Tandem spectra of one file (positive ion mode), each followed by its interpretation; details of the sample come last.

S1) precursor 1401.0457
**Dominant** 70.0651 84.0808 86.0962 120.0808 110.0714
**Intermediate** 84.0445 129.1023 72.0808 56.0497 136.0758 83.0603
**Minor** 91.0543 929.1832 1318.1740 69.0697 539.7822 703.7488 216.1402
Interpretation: Fragments with one fitting formula: 136.0758 C8H10NO+, 129.1023 C6H13N2O+, 120.0808 C8H10N+, 110.0714 C5H8N3+, 91.0543 C7H7+, 86.0962 C5H12N+, 84.0808 C5H10N+, 84.0445 C4H6NO+, 83.0603 C4H7N2+, 72.0808 C4H10N+, 70.0651 C4H8N+, 69.0697 C5H9+, 56.0497 C3H6N+. Commonly read as 136.0758 (tyrosine immonium), 120.0808 (phenylalanine immonium), 110.0714 (histidine immonium), though other structures fit. Eluted at 4.9 min.

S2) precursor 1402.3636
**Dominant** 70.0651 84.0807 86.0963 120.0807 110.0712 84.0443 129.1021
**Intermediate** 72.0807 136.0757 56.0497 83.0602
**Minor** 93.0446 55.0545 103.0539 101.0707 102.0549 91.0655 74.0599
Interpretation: Fragments with one fitting formula: 136.0757 C8H10NO+, 129.1021 C6H13N2O+, 120.0807 C8H10N+, 110.0712 C5H8N3+, 103.0539 C8H7+, 102.0549 C4H8NO2+, 101.0707 C4H9N2O+, 93.0446 C5H5N2+, 86.0963 C5H12N+, 84.0807 C5H10N+, 84.0443 C4H6NO+, 83.0602 C4H7N2+, 74.0599 C3H8NO+, 72.0807 C4H10N+, 70.0651 C4H8N+, 56.0497 C3H6N+, 55.0545 C4H7+. Commonly read as 136.0757 (tyrosine immonium), 120.0807 (phenylalanine immonium), 110.0712 (histidine immonium), though other structures fit. Eluted at 4.9 min.

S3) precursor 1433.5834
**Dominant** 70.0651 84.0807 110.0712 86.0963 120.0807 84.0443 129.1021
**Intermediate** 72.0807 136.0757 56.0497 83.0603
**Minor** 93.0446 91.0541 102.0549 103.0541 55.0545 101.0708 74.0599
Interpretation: Fragments with one fitting formula: 136.0757 C8H10NO+, 129.1021 C6H13N2O+, 120.0807 C8H10N+, 110.0712 C5H8N3+, 103.0541 C8H7+, 102.0549 C4H8NO2+, 101.0708 C4H9N2O+, 93.0446 C5H5N2+, 91.0541 C7H7+, 86.0963 C5H12N+, 84.0807 C5H10N+, 84.0443 C4H6NO+, 83.0603 C4H7N2+, 74.0599 C3H8NO+, 72.0807 C4H10N+, 70.0651 C4H8N+, 56.0497 C3H6N+, 55.0545 C4H7+. Commonly read as 136.0757 (tyrosine immonium), 120.0807 (phenylalanine immonium), 110.0712 (histidine immonium), though other structures fit. Eluted at 4.9 min.

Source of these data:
Organism or sample type: Mus musculus
Instrument: Q Exactive
Sample metadata: genotype: wild type; material: kidney; extract: 70% methanol
Dataset: BAAT knockout mouse metabolome
